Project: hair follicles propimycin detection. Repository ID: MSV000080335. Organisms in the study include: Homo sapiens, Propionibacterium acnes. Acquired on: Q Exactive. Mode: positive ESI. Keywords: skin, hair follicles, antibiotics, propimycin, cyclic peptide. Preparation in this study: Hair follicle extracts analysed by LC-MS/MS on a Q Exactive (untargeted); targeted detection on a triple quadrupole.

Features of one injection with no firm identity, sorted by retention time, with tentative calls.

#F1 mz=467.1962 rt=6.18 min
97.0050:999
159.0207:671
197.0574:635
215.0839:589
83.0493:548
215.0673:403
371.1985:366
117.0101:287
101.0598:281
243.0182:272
Small ions: 83.0493 C5H7O+. Formula: undetermined. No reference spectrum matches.

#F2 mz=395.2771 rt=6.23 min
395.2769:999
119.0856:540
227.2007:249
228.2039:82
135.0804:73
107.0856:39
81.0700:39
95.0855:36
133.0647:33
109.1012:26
A weak lead: MG 18:1;O, C21H40O5, [M+Na]+. Another ion of the same compound would help confirm this. (p = 0.62).
Peaks:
- m/z 395.2769 C21H40NaO5+ precursor
- m/z 227.2007 C14H27O2+ loss of C7H13NaO3
- m/z 135.0804 C9H11O+
- m/z 133.0647 C9H9O+
- m/z 119.0856 C9H11+
- m/z 109.1012 C8H13+
- m/z 107.0856 C8H11+
- m/z 95.0855 C7H11+
- m/z 81.0700 C6H9+

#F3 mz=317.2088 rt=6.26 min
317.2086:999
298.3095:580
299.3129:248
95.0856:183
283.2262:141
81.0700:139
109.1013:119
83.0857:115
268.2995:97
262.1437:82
Best ion formula, uncertain: C18H30NaO3+. A better scan would help confirm this.

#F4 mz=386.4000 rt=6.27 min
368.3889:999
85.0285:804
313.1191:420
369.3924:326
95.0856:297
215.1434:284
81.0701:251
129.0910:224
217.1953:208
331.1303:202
Ion C24H52NO2+, likely [M+H]+ of C24H51NO2; structure open.

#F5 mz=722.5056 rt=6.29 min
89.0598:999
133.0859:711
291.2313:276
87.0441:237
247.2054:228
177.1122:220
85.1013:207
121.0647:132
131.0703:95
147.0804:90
Tentatively CCCCCCCCCc1ccc(OCCOCCOCCOCCOCCOCCOCCOCCOCCOCCOCCO)cc1 or a related isomer (C37H68O12, [M+NH4]+). Likely class: Phenol ethers. (p = 0.52).
Peaks:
- m/z 291.2313 C19H31O2+
- m/z 247.2054 C17H27O+
- m/z 177.1122 C8H17O4+
- m/z 147.0804 C10H11O+
- m/z 133.0859 C6H13O3+
- m/z 131.0703 C6H11O3+
- m/z 121.0647 C8H9O+
- m/z 89.0598 C4H9O2+
- m/z 87.0441 C4H7O2+
- m/z 85.1013 C6H13+
Chance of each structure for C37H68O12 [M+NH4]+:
- 34% CCCCCCCCCc1ccc(OCCOCCOCCOCCOCCOCCOCCOCCOCCOCCOCCO)cc1
- 9% CCCCCCC(C)(C)c1ccc(OCCOCCOCCOCCOCCOCCOCCOCCOCCOCCOCCO)cc1
- 4% CCC(C)CCC(CC)c1ccc(OCCOCCOCCOCCOCCOCCOCCOCCOCCOCCOCCO)cc1
- 53% other

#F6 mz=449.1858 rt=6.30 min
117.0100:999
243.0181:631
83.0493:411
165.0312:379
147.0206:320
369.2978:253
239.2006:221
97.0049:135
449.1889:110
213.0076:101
Best ion formula, uncertain: C20H35O7P2+. (p = 0.58).
Peaks:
- m/z 449.1889 C20H35O7P2+ precursor
- m/z 243.0181 C6H13O6P2+
- m/z 239.2006 C15H27O2+
- m/z 213.0076 C5H11O5P2+
- m/z 165.0312 C5H10O4P+
- m/z 147.0206 C5H8O3P+
- m/z 97.0049 CH6O3P+
- m/z 83.0493 C5H7O+

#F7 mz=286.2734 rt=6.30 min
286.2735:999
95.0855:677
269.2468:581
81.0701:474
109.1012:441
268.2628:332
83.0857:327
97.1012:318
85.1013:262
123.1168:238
Likely Pentadecanoyl Ethanolamide, CCCCCCCCCCCCCCC(=O)NCCO or a close isomer (C17H35NO2, [M+H]+). (p = 0.78).
Peaks:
- m/z 286.2735 C17H36NO2+ precursor
- m/z 269.2468 C17H33O2+ loss of NH3
- m/z 268.2628 C17H34NO+ loss of H2O
- m/z 109.1012 C8H13+ loss of C9H23NO2
- m/z 97.1012 C7H13+ loss of C10H23NO2
- m/z 95.0855 C7H11+ loss of C10H25NO2
- m/z 85.1013 C6H13+
- m/z 83.0857 C6H11+
- m/z 81.0701 C6H9+
Chance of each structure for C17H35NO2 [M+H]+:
- 10% Pentadecanoyl Ethanolamide, CCCCCCCCCCCCCCC(=O)NCCO
- 90% other

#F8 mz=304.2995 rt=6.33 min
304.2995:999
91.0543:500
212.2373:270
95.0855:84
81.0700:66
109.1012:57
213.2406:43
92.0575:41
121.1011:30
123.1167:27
Likely Benzododecinium, CCCCCCCCCCCC[N+](C)(C)Cc1ccccc1 or a close isomer (C21H38N, [M]+). Likely class: Benzene and substituted derivatives. (p = 0.89).
Peaks:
- m/z 304.2995 C21H38N+ precursor
- m/z 212.2373 C14H30N+ loss of C7H8
- m/z 109.1012 C8H13+ loss of C13H25N
- m/z 95.0855 C7H11+
- m/z 91.0543 C7H7+
- m/z 81.0700 C6H9+
Chance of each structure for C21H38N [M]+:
- 89% Benzododecinium, CCCCCCCCCCCC[N+](C)(C)Cc1ccccc1
- 11% other

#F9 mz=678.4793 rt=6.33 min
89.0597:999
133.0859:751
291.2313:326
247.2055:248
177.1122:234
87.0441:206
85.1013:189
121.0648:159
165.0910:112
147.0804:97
Tentatively CCCCCCCCCc1ccc(OCCOCCOCCOCCOCCOCCOCCOCCOCCOCCO)cc1 or a related isomer (C35H64O11, [M+NH4]+). Likely class: Phenol ethers. (p = 0.52).
Peaks:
- m/z 291.2313 C19H31O2+
- m/z 247.2055 C17H27O+
- m/z 177.1122 C8H17O4+
- m/z 165.0910 C10H13O2+
- m/z 147.0804 C10H11O+
- m/z 133.0859 C6H13O3+
- m/z 121.0648 C8H9O+
- m/z 89.0597 C4H9O2+
- m/z 87.0441 C4H7O2+
- m/z 85.1013 C6H13+
Chance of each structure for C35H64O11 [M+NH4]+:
- 18% CCCCCCCCCc1ccc(OCCOCCOCCOCCOCCOCCOCCOCCOCCOCCO)cc1
- 14% CCCCCCC(C)(C)c1ccc(OCCOCCOCCOCCOCCOCCOCCOCCOCCOCCO)cc1
- 6% CC(C)CC(C)CC(C)c1ccc(OCCOCCOCCOCCOCCOCCOCCOCCOCCOCCO)cc1
- 62% other

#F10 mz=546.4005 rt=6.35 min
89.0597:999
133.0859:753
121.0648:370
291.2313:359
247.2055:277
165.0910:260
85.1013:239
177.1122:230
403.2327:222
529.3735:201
Tentatively CCCCCCCCCc1ccc(OCCOCCOCCOCCOCCOCCOCCO)cc1 or a related isomer (C29H52O8, [M+NH4]+). Likely class: Benzene and substituted derivatives. (p = 0.52).
Peaks:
- m/z 529.3735 C29H53O8+ loss of NH3
- m/z 403.2327 C20H35O8+ loss of C9H21N
- m/z 291.2313 C19H31O2+
- m/z 247.2055 C17H27O+
- m/z 165.0910 C10H13O2+
- m/z 121.0648 C8H9O+
- m/z 85.1013 C6H13+
Chance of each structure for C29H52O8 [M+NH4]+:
- 22% CCCCCCCCCc1ccc(OCCOCCOCCOCCOCCOCCOCCO)cc1
- 18% CCCCCCC(C)(C)c1ccc(OCCOCCOCCOCCOCCOCCOCCO)cc1
- 60% other

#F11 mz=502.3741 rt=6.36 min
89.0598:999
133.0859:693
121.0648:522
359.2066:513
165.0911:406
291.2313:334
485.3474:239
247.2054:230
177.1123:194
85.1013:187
Tentatively CCCCCCCCCc1ccc(OCCOCCOCCOCCOCCOCCO)cc1 or a related isomer (C27H48O7, [M+NH4]+). Likely class: Benzene and substituted derivatives. (p = 0.51).
Peaks:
- m/z 485.3474 C27H49O7+ loss of NH3
- m/z 359.2066 C18H31O7+ loss of C9H21N
- m/z 247.2054 C17H27O+
- m/z 165.0911 C10H13O2+
- m/z 121.0648 C8H9O+
- m/z 85.1013 C6H13+
Chance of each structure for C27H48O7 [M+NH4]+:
- 21% CCCCCCC(C)(C)c1ccc(OCCOCCOCCOCCOCCOCCO)cc1
- 14% CCCCCCCCCc1ccc(OCCOCCOCCOCCOCCOCCO)cc1
- 65% other

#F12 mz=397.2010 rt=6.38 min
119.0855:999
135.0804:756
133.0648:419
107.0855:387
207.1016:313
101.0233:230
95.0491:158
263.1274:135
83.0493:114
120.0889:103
Ion C24H29O5+, likely [M+H]+ of C24H28O5; structure open. (p = 0.73).
Peaks:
- m/z 263.1274 C15H19O4+ loss of C9H10O
- m/z 207.1016 C12H15O3+ loss of C12H14O2
- m/z 135.0804 C9H11O+
- m/z 133.0648 C9H9O+
- m/z 119.0855 C9H11+
- m/z 107.0855 C8H11+
- m/z 101.0233 C4H5O3+
- m/z 95.0491 C6H7O+
- m/z 83.0493 C5H7O+

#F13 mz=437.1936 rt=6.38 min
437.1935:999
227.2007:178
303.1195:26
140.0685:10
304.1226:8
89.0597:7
Composition C24H30NaO6+; not identified further. A better scan would help confirm this.

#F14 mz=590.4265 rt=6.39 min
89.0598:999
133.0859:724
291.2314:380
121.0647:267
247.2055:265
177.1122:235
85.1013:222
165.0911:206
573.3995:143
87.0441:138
Tentatively CCCCCCCCCc1ccc(OCCOCCOCCOCCOCCOCCOCCOCCO)cc1 or a related isomer (C31H56O9, [M+NH4]+). Likely class: Phenol ethers. (p = 0.52).
Peaks:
- m/z 573.3995 C31H57O9+ loss of NH3
- m/z 291.2314 C19H31O2+
- m/z 247.2055 C17H27O+
- m/z 165.0911 C10H13O2+
- m/z 121.0647 C8H9O+
- m/z 87.0441 C4H7O2+
- m/z 85.1013 C6H13+
Chance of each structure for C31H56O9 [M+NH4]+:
- 30% CCCCCCCCCc1ccc(OCCOCCOCCOCCOCCOCCOCCOCCO)cc1
- 20% CCCCCCC(C)(C)c1ccc(OCCOCCOCCOCCOCCOCCOCCOCCO)cc1
- 50% other

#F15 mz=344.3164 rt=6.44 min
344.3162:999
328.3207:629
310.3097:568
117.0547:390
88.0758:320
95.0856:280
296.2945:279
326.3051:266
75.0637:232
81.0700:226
Composition C20H42NO3+; not identified further. (p = 1.00).
Peaks:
- m/z 344.3162 C20H42NO3+ precursor
- m/z 326.3051 C20H40NO2+ loss of H2O
- m/z 296.2945 C19H38NO+ loss of CH4O2
- m/z 117.0547 C5H9O3+
- m/z 95.0856 C7H11+
- m/z 88.0758 C4H10NO+
- m/z 81.0700 C6H9+

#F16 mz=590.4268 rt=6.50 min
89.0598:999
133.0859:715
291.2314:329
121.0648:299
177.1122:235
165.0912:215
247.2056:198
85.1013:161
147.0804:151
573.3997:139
Tentatively CCCCCCCCCc1ccc(OCCOCCOCCOCCOCCOCCOCCOCCO)cc1 or a related isomer (C31H56O9, [M+NH4]+). Likely class: Phenol ethers. (p = 0.52).
Peaks:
- m/z 573.3997 C31H57O9+ loss of NH3
- m/z 291.2314 C19H31O2+
- m/z 247.2056 C17H27O+
- m/z 165.0912 C10H13O2+
- m/z 147.0804 C10H11O+
- m/z 121.0648 C8H9O+
- m/z 85.1013 C6H13+
Chance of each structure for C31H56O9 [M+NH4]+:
- 30% CCCCCCCCCc1ccc(OCCOCCOCCOCCOCCOCCOCCOCCO)cc1
- 20% CCCCCCC(C)(C)c1ccc(OCCOCCOCCOCCOCCOCCOCCOCCO)cc1
- 50% other

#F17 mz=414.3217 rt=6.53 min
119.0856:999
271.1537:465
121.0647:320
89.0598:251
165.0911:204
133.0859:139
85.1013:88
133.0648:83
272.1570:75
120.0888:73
Tentatively nonoxynol 4, CCCCCCCCCc1ccc(OCCOCCOCCOCCO)cc1 or a related isomer (C23H40O5, [M+NH4]+). (p = 0.50).
Peaks:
- m/z 271.1537 C14H23O5+ loss of C9H21N
- m/z 165.0911 C10H13O2+
- m/z 133.0648 C9H9O+
- m/z 121.0647 C8H9O+
- m/z 119.0856 C9H11+
- m/z 85.1013 C6H13+
Chance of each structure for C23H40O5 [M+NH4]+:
- 8% nonoxynol 4, CCCCCCCCCc1ccc(OCCOCCOCCOCCO)cc1
- 5% CCCCCCC(C)(C)c1ccc(OCCOCCOCCOCCO)cc1
- 87% other

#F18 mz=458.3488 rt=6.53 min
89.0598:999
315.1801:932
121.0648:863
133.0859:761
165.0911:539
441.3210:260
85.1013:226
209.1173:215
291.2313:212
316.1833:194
Tentatively CCCCCCCCCc1ccc(OCCOCCOCCOCCOCCO)cc1 or a related isomer (C25H44O6, [M+NH4]+). Likely class: Benzene and substituted derivatives. (p = 0.51).
Peaks:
- m/z 441.3210 C25H45O6+ loss of NH3
- m/z 315.1801 C16H27O6+ loss of C9H21N
- m/z 209.1173 C12H17O3+
- m/z 165.0911 C10H13O2+
- m/z 121.0648 C8H9O+
- m/z 85.1013 C6H13+
Chance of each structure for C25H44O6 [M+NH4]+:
- 28% CCCCCCC(C)(C)c1ccc(OCCOCCOCCOCCOCCO)cc1
- 14% CCCCCCCCCc1ccc(OCCOCCOCCOCCOCCO)cc1
- 58% other

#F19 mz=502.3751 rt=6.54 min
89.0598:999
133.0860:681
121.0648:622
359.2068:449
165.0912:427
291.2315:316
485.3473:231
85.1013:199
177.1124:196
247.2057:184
Tentatively CCCCCCCCCc1ccc(OCCOCCOCCOCCOCCOCCO)cc1 or a related isomer (C27H48O7, [M+NH4]+). Likely class: Benzene and substituted derivatives. (p = 0.51).
Peaks:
- m/z 485.3473 C27H49O7+ loss of NH3
- m/z 359.2068 C18H31O7+ loss of C9H21N
- m/z 247.2057 C17H27O+
- m/z 165.0912 C10H13O2+
- m/z 121.0648 C8H9O+
- m/z 85.1013 C6H13+
Chance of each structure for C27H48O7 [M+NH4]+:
- 21% CCCCCCC(C)(C)c1ccc(OCCOCCOCCOCCOCCOCCO)cc1
- 14% CCCCCCCCCc1ccc(OCCOCCOCCOCCOCCOCCO)cc1
- 65% other

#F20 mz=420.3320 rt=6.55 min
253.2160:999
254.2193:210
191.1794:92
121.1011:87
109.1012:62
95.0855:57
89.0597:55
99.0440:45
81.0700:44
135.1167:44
Best ion formula, uncertain: C22H46NO6+. Another ion of the same compound would help confirm this. Much of the strong signal is not assigned to this ion.

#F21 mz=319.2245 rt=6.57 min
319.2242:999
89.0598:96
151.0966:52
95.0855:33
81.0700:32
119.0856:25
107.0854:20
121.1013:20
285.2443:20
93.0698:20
Best ion formula, uncertain: C18H32NaO3+. (p = 0.78).
Peaks:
- m/z 319.2242 C18H32NaO3+ precursor
- m/z 119.0856 C9H11+
- m/z 107.0854 C8H11+
- m/z 95.0855 C7H11+
- m/z 93.0698 C7H9+
- m/z 81.0700 C6H9+

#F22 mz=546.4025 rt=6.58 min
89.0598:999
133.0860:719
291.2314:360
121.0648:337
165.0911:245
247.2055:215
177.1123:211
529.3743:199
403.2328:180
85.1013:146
Tentatively CCCCCCCCCc1ccc(OCCOCCOCCOCCOCCOCCOCCO)cc1 or a related isomer (C29H52O8, [M+NH4]+). Likely class: Benzene and substituted derivatives. (p = 0.52).
Peaks:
- m/z 529.3743 C29H53O8+ loss of NH3
- m/z 403.2328 C20H35O8+ loss of C9H21N
- m/z 291.2314 C19H31O2+
- m/z 247.2055 C17H27O+
- m/z 165.0911 C10H13O2+
- m/z 121.0648 C8H9O+
- m/z 85.1013 C6H13+
Chance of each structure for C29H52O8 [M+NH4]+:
- 22% CCCCCCCCCc1ccc(OCCOCCOCCOCCOCCOCCOCCO)cc1
- 18% CCCCCCC(C)(C)c1ccc(OCCOCCOCCOCCOCCOCCOCCO)cc1
- 60% other

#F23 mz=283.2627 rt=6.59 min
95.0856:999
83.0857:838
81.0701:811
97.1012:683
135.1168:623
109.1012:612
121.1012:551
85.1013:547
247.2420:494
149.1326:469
Ion C18H35O2+, likely [M+H]+ of C18H34O2; structure open. Likely class: Fatty Acyls. (p = 0.87).
Peaks:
- m/z 247.2420 C18H31+ loss of 2 H2O
- m/z 149.1326 C11H17+ loss of C7H18O2
- m/z 109.1012 C8H13+ loss of C10H22O2
- m/z 97.1012 C7H13+ loss of C11H22O2
- m/z 95.0856 C7H11+ loss of C11H24O2
- m/z 85.1013 C6H13+ loss of C12H22O2
- m/z 83.0857 C6H11+
- m/z 81.0701 C6H9+

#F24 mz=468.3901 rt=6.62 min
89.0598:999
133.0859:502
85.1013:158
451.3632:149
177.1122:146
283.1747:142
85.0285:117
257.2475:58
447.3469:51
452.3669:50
Ion C24H54NO7+, likely [M+NH4]+ of C24H50O7; structure open. Likely class: Organooxygen compounds. (p = 0.80).
Peaks:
- m/z 451.3632 C24H51O7+ loss of NH3
- m/z 283.1747 C12H27O7+ loss of C12H27N
- m/z 257.2475 C16H33O2+
- m/z 85.1013 C6H13+
- m/z 85.0285 C4H5O2+
Chance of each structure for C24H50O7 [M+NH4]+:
- 34% Hexaethylene glycol monododecyl ether, CCCCCCCCCCCCOCCOCCOCCOCCOCCOCCO
- 5% CCCCCCCCCCC(C)OCCOCCOCCOCCOCCOCCO (in silico)
- 61% other

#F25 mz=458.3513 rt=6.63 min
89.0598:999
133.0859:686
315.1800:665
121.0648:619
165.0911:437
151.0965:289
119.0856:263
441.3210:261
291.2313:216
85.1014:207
Small ions: 119.0856 C9H11+, 89.0598 C4H9O2+, 85.1014 C6H13+. Often a marker: 89.0598 (polyethylene glycol unit); isomers are possible. Formula: undetermined. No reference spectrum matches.

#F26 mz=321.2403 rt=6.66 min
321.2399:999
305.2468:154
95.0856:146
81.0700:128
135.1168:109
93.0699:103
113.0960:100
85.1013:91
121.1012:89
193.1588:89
Best ion formula, uncertain: C18H34NaO3+. (p = 0.89).
Peaks:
- m/z 321.2399 C18H34NaO3+ precursor
- m/z 193.1588 C13H21O+ loss of C5H13NaO2
- m/z 113.0960 C7H13O+
- m/z 95.0856 C7H11+
- m/z 93.0699 C7H9+
- m/z 85.1013 C6H13+
- m/z 81.0700 C6H9+

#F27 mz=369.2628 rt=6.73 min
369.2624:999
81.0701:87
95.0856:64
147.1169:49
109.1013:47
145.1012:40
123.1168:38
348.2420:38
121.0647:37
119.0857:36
Best ion formula, uncertain: C21H37O5+. (p = 0.84).
Peaks:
- m/z 369.2624 C21H37O5+ precursor
- m/z 147.1169 C11H15+
- m/z 145.1012 C11H13+
- m/z 121.0647 C8H9O+
- m/z 119.0857 C9H11+
- m/z 109.1013 C8H13+
- m/z 95.0856 C7H11+
- m/z 81.0701 C6H9+
Chance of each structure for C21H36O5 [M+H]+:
- 26% Beta-Cortol, CC12CCC(O)CC1CCC1C2C(O)CC2(C)C1CCC2(O)C(O)CO
- 74% other

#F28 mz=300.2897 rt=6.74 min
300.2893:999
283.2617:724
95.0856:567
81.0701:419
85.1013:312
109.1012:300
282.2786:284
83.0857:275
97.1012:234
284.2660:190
Likely Palmitoylethanolamide, CCCCCCCCCCCCCCCC(=O)NCCO or a close isomer (C18H37NO2, [M+H]+). Likely class: Organonitrogen compounds. (p = 0.73).
Peaks:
- m/z 300.2893 C18H38NO2+ precursor
- m/z 283.2617 C18H35O2+ loss of NH3
- m/z 282.2786 C18H36NO+ loss of H2O
- m/z 109.1012 C8H13+ loss of C10H25NO2
- m/z 97.1012 C7H13+
- m/z 95.0856 C7H11+
- m/z 85.1013 C6H13+
- m/z 83.0857 C6H11+
- m/z 81.0701 C6H9+
Chance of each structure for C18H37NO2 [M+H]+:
- 73% Palmitoylethanolamide, CCCCCCCCCCCCCCCC(=O)NCCO
- 4% 2-aminoethyl hexadecanoate, CCCCCCCCCCCCCCCC(=O)OCCN
- 23% other

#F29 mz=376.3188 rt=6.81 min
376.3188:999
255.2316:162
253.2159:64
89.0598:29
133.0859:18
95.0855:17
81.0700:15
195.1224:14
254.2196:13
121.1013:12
Small ions: 95.0855 C7H11+, 89.0598 C4H9O2+, 81.0700 C6H9+. Often a marker: 89.0598 (polyethylene glycol unit); isomers are possible. Formula: undetermined. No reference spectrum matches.

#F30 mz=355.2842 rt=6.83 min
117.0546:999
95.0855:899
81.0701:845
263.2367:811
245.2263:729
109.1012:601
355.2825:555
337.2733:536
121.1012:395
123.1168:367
Ion C21H39O4+, likely [M+H]+ of C21H38O4; structure open. (p = 0.94).
Peaks:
- m/z 355.2825 C21H39O4+ precursor
- m/z 337.2733 C21H37O3+ loss of H2O
- m/z 263.2367 C18H31O+ loss of C3H8O3
- m/z 245.2263 C18H29+ loss of C3H10O4
- m/z 117.0546 C5H9O3+
- m/z 109.1012 C8H13+
- m/z 95.0855 C7H11+
- m/z 81.0701 C6H9+

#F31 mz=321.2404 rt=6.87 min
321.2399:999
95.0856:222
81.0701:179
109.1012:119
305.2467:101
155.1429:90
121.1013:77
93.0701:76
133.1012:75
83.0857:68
Best ion formula, uncertain: C18H34NaO3+. (p = 0.89).
Peaks:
- m/z 321.2399 C18H34NaO3+ precursor
- m/z 155.1429 C10H19O+ loss of C8H15NaO2
- m/z 133.1012 C10H13+ loss of C8H21NaO3
- m/z 109.1012 C8H13+
- m/z 95.0856 C7H11+
- m/z 93.0701 C7H9+
- m/z 83.0857 C6H11+
- m/z 81.0701 C6H9+

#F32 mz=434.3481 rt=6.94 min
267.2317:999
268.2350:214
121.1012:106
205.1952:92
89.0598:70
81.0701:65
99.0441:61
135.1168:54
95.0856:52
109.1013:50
Small ions: 109.1013 C8H13+, 95.0856 C7H11+, 89.0598 C4H9O2+, 81.0701 C6H9+. Ranked ion formulas (unconfirmed): C23H48NO6+ (68% of fragment height). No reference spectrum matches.

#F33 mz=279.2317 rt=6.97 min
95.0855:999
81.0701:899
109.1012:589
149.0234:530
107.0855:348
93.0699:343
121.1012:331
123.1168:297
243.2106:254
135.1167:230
Probably FA 18:3, C18H30O2, as [M+H]+. (p = 0.81).
Peaks:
- m/z 243.2106 C18H27+ loss of 2 H2O
- m/z 109.1012 C8H13+ loss of C10H18O2
- m/z 107.0855 C8H11+ loss of C10H20O2
- m/z 95.0855 C7H11+ loss of C11H20O2
- m/z 93.0699 C7H9+ loss of C11H22O2
- m/z 81.0701 C6H9+ loss of C12H22O2

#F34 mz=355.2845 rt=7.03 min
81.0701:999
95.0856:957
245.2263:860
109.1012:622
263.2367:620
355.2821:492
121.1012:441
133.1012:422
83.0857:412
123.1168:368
Ion C21H39O4+, likely [M+H]+ of C21H38O4; structure open. (p = 0.95).
Peaks:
- m/z 355.2821 C21H39O4+ precursor
- m/z 263.2367 C18H31O+ loss of C3H8O3
- m/z 245.2263 C18H29+ loss of C3H10O4
- m/z 133.1012 C10H13+
- m/z 109.1012 C8H13+
- m/z 95.0856 C7H11+
- m/z 83.0857 C6H11+
- m/z 81.0701 C6H9+
